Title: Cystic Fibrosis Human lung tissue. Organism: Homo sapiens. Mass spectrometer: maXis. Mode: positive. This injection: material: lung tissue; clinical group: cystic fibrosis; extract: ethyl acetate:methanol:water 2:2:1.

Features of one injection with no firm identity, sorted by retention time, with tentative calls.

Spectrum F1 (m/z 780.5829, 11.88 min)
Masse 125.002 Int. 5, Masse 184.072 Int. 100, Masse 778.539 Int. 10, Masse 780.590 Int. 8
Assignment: Ion formula probably C45H83NO7P+. A better scan would help confirm this.

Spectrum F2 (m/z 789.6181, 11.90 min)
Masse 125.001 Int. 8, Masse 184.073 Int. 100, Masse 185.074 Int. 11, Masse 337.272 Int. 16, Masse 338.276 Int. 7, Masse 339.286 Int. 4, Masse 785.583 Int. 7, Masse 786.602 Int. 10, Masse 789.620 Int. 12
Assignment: Likely the lipid PC 36:1 (C44H86NO8P, [M+H]+). The selected precursor is its M+1 isotope peak.

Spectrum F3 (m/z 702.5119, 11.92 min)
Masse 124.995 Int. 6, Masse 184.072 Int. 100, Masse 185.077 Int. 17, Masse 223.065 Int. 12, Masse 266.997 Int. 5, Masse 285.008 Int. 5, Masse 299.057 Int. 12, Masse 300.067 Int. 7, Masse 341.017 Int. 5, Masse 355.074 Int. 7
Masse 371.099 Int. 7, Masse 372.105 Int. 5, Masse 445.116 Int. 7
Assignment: Likely the lipid PC 30:2 (C38H72NO8P, [M+H]+). A better scan would help confirm this.

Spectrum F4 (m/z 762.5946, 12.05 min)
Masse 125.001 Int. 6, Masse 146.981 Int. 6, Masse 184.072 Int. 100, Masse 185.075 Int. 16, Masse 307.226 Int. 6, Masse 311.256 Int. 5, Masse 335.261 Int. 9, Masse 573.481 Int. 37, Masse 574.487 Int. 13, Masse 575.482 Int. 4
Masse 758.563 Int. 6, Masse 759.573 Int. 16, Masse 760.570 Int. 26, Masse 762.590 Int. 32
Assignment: Likely formula C42H84NO8P ([M+H]+, ion C42H85NO8P+). Class: Glycerophospholipids.
Annotated peaks: 307.226 C19H31O3+; 311.256 C19H35O3+; 762.590 C42H85NO8P+ (precursor)

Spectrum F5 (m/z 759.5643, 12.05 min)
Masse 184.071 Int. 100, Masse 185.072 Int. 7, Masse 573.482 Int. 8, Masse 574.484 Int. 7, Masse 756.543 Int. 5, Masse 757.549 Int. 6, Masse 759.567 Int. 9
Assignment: Likely the lipid PC 34:2 (C42H80NO8P, [M+H]+). The selected precursor is its M+1 isotope peak.

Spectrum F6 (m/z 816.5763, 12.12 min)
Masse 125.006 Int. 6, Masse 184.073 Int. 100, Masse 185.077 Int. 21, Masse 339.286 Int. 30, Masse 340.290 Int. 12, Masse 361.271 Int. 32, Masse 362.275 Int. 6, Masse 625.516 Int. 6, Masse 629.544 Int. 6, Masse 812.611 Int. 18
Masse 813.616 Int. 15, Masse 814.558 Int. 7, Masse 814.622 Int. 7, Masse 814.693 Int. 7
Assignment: Ion formula probably C44H83NO10P+. A better scan would help confirm this.
Annotated peaks: 339.286 C21H39O3+; 361.271 C23H37O3+

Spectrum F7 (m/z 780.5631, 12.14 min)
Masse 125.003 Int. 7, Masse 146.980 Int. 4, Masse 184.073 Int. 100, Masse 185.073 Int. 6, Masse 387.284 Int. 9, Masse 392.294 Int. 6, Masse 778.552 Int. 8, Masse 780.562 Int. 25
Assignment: Likely the lipid SM 38:7;O3 (C43H75N2O7P, [M+NH4]+). A better scan would help confirm this.

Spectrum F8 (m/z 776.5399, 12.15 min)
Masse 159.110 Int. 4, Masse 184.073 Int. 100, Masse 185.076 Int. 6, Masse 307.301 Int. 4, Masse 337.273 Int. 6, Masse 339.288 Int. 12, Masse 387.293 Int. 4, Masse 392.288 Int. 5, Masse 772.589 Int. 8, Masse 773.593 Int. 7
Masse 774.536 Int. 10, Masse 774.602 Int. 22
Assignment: Likely formula C41H78NO10P ([M+H]+, ion C41H79NO10P+).
Annotated peaks: 307.301 C21H39O+; 337.273 C21H37O3+; 339.288 C21H39O3+; 392.288 C20H43NO4P+
